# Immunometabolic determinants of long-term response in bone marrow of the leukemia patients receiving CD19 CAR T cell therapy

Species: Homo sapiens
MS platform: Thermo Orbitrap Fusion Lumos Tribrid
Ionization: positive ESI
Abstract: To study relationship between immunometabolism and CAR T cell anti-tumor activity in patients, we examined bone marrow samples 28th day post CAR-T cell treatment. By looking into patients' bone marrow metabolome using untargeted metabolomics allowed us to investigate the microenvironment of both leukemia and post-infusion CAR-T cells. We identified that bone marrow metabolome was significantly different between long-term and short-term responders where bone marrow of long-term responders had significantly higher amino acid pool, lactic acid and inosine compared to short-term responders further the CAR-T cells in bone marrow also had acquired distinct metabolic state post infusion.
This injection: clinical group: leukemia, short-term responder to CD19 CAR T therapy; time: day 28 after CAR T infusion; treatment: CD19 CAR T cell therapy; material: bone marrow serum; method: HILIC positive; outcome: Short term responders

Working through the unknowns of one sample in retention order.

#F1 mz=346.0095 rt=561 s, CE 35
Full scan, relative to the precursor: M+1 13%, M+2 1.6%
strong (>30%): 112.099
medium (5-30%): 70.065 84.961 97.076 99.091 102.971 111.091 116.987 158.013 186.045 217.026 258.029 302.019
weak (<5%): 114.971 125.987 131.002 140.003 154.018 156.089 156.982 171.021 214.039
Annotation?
Reads as metal adduct ion.

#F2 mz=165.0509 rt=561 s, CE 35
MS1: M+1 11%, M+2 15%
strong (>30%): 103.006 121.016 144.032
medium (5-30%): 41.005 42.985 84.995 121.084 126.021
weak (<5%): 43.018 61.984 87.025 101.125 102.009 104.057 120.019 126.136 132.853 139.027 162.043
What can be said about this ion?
Probably not a sample metabolite as such: magnesium adduct ion, MgC6H9N2O2+. A better scan would help confirm this.

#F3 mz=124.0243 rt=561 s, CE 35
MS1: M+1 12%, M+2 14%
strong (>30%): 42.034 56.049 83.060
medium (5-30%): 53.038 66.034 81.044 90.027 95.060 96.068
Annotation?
No confident formula. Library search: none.

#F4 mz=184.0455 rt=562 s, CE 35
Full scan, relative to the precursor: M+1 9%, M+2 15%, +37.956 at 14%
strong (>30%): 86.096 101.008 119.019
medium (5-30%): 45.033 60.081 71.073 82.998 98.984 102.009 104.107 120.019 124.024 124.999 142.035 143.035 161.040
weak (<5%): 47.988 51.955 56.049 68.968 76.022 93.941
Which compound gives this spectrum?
Losses from the precursor: C2H2O to 142.035. No confident formula. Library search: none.

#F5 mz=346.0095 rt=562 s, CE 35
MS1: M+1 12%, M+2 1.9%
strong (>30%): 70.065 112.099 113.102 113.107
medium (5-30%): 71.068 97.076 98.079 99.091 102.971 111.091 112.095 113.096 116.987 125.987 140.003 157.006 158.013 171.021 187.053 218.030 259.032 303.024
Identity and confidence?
By mass alone: 113.107 C6H13N2+, 113.096 C7H13O+, 111.091 C6H11N2+, 99.091 C5H11N2+, 97.076 C5H9N2+, 70.065 C4H8N+. Often a marker: 70.065 (proline immonium); isomers are possible. No confident formula. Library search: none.

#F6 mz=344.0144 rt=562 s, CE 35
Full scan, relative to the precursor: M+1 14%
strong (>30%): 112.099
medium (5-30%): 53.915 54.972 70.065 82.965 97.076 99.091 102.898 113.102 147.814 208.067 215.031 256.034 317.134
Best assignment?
By mass alone: 99.091 C5H11N2+, 97.076 C5H9N2+, 70.065 C4H8N+. Often a marker: 70.065 (proline immonium); isomers are possible. No confident formula. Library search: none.

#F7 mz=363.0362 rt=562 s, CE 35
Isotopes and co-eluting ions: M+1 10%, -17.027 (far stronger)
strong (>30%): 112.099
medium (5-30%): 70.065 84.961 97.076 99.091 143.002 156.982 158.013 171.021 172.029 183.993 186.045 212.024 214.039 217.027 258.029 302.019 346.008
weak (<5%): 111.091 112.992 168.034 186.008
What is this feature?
Probably not a sample metabolite as such: iron adduct ion, FeC10H17N3O8+.

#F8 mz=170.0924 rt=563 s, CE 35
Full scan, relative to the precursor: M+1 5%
strong (>30%): 83.060 [C4H7N2+] 124.087 [C6H10N3+]
medium (5-30%): 55.934 56.049 [C3H6N+] 68.049 [C4H6N+] 81.044 [C4H5N2+] 96.068 96.961 97.076 [C5H9N2+] 109.076 [C6H9N2+] 114.971 170.092 [precursor]
weak (<5%): 41.039 42.034 67.041 70.065 82.065 93.044 95.060 111.092 125.070 128.950
What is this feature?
Tentatively 1-Methyl-L-histidine, Cn1cnc(CC(N)C(=O)O)c1 (C7H11N3O2, [M+H]+). Likely class: Carboxylic acids and derivatives.
Chance of each structure: 64% 1-Methyl-L-histidine, Cn1cnc(CC(N)C(=O)O)c1 as [M+H]+; 17% 3-methylhistidine, C[n+]1c[nH]cc1CC(N)C(=O)O as [M+H]+; 19% none of these

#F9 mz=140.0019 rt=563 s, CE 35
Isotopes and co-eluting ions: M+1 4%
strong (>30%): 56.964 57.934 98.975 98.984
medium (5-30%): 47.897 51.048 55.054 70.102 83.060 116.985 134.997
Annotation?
Reads as inorganic or metal-containing ion.

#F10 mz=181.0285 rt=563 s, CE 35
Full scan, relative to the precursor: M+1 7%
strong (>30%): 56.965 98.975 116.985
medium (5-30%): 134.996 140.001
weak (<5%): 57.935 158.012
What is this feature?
Reads as inorganic or metal-containing ion.

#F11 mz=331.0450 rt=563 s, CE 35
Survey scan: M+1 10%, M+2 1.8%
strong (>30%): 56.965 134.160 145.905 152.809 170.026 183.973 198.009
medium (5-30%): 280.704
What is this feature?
Reads as inorganic or metal-containing ion.

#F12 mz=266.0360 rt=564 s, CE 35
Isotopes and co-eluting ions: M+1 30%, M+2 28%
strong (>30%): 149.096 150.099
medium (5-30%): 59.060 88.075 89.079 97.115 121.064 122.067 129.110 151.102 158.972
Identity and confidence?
By mass alone: 59.060 C2H7N2+. No confident formula. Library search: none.

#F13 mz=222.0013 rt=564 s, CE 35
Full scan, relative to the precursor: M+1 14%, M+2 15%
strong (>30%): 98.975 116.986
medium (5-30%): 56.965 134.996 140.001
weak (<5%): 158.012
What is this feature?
Reads as inorganic or metal-containing ion.

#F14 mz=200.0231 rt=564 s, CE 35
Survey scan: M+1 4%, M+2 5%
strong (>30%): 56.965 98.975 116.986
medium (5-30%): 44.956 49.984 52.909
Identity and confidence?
Reads as inorganic or metal-containing ion.

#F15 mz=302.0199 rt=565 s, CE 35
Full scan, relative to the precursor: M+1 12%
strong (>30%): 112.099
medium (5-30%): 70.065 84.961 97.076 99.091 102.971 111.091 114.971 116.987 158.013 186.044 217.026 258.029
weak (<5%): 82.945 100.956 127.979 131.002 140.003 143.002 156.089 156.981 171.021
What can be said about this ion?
By mass alone: 99.091 C5H11N2+, 97.076 C5H9N2+, 70.065 C4H8N+. Often a marker: 70.065 (proline immonium); isomers are possible. No confident formula. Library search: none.

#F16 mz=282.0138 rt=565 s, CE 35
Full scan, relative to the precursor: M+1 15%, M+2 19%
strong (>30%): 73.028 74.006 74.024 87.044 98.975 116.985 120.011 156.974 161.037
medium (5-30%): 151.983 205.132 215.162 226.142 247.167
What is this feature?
Reads as inorganic or metal-containing ion. A better scan would help confirm this.

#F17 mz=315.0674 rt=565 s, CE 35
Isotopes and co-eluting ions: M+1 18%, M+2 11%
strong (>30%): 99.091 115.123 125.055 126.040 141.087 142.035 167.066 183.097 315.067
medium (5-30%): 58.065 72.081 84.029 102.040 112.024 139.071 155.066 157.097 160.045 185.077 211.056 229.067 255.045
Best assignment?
Losses from the precursor: C2H4O2 to 255.045, C3H2O3 to 229.067. By mass alone: 99.091 C5H11N2+, 72.081 C4H10N+, 58.065 C3H8N+. Formula candidates: C9H19N2O6S2+, score 0.11. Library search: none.

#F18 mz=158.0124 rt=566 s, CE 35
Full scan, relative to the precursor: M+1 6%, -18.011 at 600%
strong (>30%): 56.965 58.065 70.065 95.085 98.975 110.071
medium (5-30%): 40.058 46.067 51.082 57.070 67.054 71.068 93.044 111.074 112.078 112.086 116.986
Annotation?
Reads as inorganic or metal-containing ion. A better scan would help confirm this.

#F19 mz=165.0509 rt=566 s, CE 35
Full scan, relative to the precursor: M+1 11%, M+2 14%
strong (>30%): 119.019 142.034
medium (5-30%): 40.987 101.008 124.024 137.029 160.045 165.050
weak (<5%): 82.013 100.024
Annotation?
Probably not a sample metabolite as such: magnesium adduct ion, MgC6H9N2O2+.

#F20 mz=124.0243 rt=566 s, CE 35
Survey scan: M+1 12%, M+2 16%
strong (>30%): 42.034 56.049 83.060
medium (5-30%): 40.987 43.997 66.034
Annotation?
No confident formula. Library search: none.

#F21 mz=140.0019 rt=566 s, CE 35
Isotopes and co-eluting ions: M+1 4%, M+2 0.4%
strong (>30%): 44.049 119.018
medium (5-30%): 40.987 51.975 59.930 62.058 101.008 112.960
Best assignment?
Reads as inorganic or metal-containing ion. A better scan would help confirm this.

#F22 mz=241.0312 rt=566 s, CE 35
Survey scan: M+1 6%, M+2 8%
strong (>30%): 74.006 [C2H4NS+] 74.023 [C2H4NO2+] 76.001 120.011 [C3H6NO2S+] 122.007
medium (5-30%): 122.026 [C3H8NO2S+] 124.023 153.979
weak (<5%): 54.980 55.018 64.019 73.028 [C3H5O2+] 76.028 92.016 100.979 165.072 187.827 214.053
What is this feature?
[M+H]+ of C6H12N2O4S2, probably Cystine, NC(CSSCC(N)C(=O)O)C(=O)O. Likely class: Carboxylic acids and derivatives.
Chance of each structure for C6H12N2O4S2 [M+H]+: 88% Cystine, NC(CSSCC(N)C(=O)O)C(=O)O; 12% none of these
